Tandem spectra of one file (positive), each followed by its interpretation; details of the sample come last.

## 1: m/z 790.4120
- 120.081 205 "C8H10N+"
- 155.081 245 "C7H11N2O2+"
- 229.154 798 "C11H21N2O3+"
- 233.128 195
- 261.123 324
- 286.175 387
- 383.228 999
- 384.232 237
- 530.295 182
- 790.412 808 "precursor"
ID: [M+H]+ of C41H55N7O9; probably CCC(C)C(NC(=O)C1CCCN1C(=O)CNC(=O)C1CCCN1C(=O)C(Cc1ccccc1)NC(=O)C1CCCN1C(=O)C(N)Cc1ccc(O)cc1)C(=O)O or a near isomer. RT 5.0 min.
Chance of each structure for C41H55N7O9 [M+H]+: 0.72 CCC(C)C(NC(=O)C1CCCN1C(=O)CNC(=O)C1CCCN1C(=O)C(Cc1ccccc1)NC(=O)C1CCCN1C(=O)C(N)Cc1ccc(O)cc1)C(=O)O; 0.28 not listed

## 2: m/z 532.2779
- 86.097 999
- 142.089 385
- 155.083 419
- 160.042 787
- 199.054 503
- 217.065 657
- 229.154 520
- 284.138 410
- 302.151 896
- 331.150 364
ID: By mass alone: 86.097 C5H12N+. No confident formula. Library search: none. RT 5.0 min.

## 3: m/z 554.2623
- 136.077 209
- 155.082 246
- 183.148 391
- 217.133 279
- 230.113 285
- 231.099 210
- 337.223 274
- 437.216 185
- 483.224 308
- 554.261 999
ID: No confident formula. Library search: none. RT 5.0 min.

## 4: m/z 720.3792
- 114.091 45 "C6H12NO+"
- 213.158 52
- 215.139 49 "C10H19N2O3+"
- 217.130 63 "C8H17N4O3+"
- 229.153 63
- 244.126 43 "C5H18N5O6+"
- 263.139 375
- 264.141 74
- 360.190 999
- 361.194 174
ID: Tentative composition C35H54N5O11+. RT 5.0 min.

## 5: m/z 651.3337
- 167.081 191 "C8H11N2O2+"
- 184.106 159
- 195.078 95 "C9H11N2O3+"
- 212.102 579
- 229.155 999 "C11H21N2O3+"
- 230.157 135
- 309.144 143
- 326.171 72
- 440.247 239
- 441.250 68
ID: Likely formula C30H46N6O10 ([M+H]+, ion C30H47N6O10+). A better scan would help confirm this. RT 5.1 min.

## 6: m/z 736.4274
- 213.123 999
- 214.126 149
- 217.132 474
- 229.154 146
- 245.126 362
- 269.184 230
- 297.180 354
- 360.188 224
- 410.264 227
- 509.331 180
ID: No confident formula. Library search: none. RT 5.1 min.

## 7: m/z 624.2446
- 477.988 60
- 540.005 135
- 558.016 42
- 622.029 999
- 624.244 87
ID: Composition C29H39N5NaO7S+; not identified further. This ion alone may not settle the call. Much of the strong signal is not assigned to this ion. RT 5.1 min.

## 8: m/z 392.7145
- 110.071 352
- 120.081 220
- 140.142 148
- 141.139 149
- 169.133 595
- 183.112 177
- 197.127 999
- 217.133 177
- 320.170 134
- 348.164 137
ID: By mass alone: 141.139 C8H17N2+. No confident formula. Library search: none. RT 5.1 min.

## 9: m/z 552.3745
- 183.149 476 "C10H19N2O+"
- 211.143 446
- 212.146 133
- 229.154 999 "C11H21N2O3+"
- 230.157 108
- 324.227 104
- 342.238 90
- 439.287 71
- 479.218 76
- 552.379 96 "precursor"
ID: Likely formula C28H49N5O6 ([M+H]+, ion C28H50N5O6+). RT 5.1 min.
Chance of each structure for C28H49N5O6 [M+H]+: 0.16 CCC(C)C(N)C(=O)N1CCCC1C(=O)NC(C(=O)N1CCCC1C(=O)NC(C(=O)O)C(C)CC)C(C)CC (in silico); 0.07 CC(C)CC(N)C(=O)N1CCCC1C(=O)NC(CC(C)C)C(=O)N1CCCC1C(=O)NC(CC(C)C)C(=O)O; 0.77 not listed

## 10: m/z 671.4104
- 120.081 81 "C8H10N+"
- 217.133 128
- 245.128 178
- 279.168 112
- 360.190 115
- 376.221 239
- 377.224 65
- 473.275 999
- 474.277 313
- 475.280 94
ID: [M+H]+ of C35H54N6O7; a weak lead is CC(C)CC(NC(=O)C(Cc1ccccc1)NC(=O)C1CCCN1C(=O)C1CCCN1C(=O)C(NC(=O)C(N)C(C)C)C(C)C)C(=O)O or something close to it. Class: Polypeptides. RT 5.1 min.
Chance of each structure for C35H54N6O7 [M+H]+: 0.58 CC(C)CC(NC(=O)C(Cc1ccccc1)NC(=O)C1CCCN1C(=O)C1CCCN1C(=O)C(NC(=O)C(N)C(C)C)C(C)C)C(=O)O; 0.05 CCC(C)C(NC(=O)C(Cc1ccccc1)NC(=O)C1CCCN1C(=O)C1CCCN1C(=O)C(NC(=O)C(N)C(C)C)C(C)C)C(=O)O (in silico); 0.37 not listed

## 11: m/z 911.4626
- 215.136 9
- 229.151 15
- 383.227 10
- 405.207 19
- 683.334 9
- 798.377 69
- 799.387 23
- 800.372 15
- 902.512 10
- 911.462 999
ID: Likely formula C46H64N8O10 ([M+Na]+, ion C46H64N8NaO10+). Class: Carboxylic acids and derivatives. This ion alone may not settle the call. RT 5.1 min.

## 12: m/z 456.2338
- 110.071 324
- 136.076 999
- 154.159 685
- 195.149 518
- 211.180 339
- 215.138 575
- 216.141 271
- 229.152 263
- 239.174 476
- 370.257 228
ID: By mass alone: 154.159 C10H20N+. No confident formula. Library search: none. RT 5.2 min.

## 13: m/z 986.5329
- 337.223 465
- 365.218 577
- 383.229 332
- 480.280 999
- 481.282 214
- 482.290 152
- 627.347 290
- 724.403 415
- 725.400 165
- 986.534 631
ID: [M+H]+ of C51H71N9O11; a weak lead is CCC(C)C(NC(=O)C1CCCN1C(=O)CNC(=O)C1CCCN1C(=O)C(Cc1ccccc1)NC(=O)C1CCCN1C(=O)C(Cc1ccc(O)cc1)NC(=O)C(N)C(C)C)C(=O)N1CCCC1C(=O)O or something close to it. Class: Carboxylic acids and derivatives. RT 5.2 min.
Chance of each structure for C51H71N9O11 [M+H]+: 0.51 CCC(C)C(NC(=O)C1CCCN1C(=O)CNC(=O)C1CCCN1C(=O)C(Cc1ccccc1)NC(=O)C1CCCN1C(=O)C(Cc1ccc(O)cc1)NC(=O)C(N)C(C)C)C(=O)N1CCCC1C(=O)O; 0.03 CC(C)CC(NC(=O)C1CCCN1C(=O)CNC(=O)C1CCCN1C(=O)C(Cc1ccccc1)NC(=O)C1CCCN1C(=O)C(Cc1ccc(O)cc1)NC(=O)C(N)C(C)C)C(=O)N1CCCC1C(=O)O (in silico); 0.46 not listed

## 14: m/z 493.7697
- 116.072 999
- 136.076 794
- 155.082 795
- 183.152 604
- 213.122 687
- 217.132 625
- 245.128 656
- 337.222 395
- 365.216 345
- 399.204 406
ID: By mass alone: 116.072 C5H10NO2+. No confident formula. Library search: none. RT 5.2 min.

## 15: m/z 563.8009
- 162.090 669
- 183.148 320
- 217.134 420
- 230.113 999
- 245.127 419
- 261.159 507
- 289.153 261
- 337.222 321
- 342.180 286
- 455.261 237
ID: No confident formula. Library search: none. RT 5.3 min.

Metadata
Acquired on: maxis
Study design: Untargeted metabolomics of two growth media, cation-adjusted Mueller-Hinton broth and RPMI, each with or without Staphylococcus aureus. The design compares culture against medium-only controls in each medium.
Preparation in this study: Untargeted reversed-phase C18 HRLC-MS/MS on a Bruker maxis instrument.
Medium: RPMI
Run type: medium control
Data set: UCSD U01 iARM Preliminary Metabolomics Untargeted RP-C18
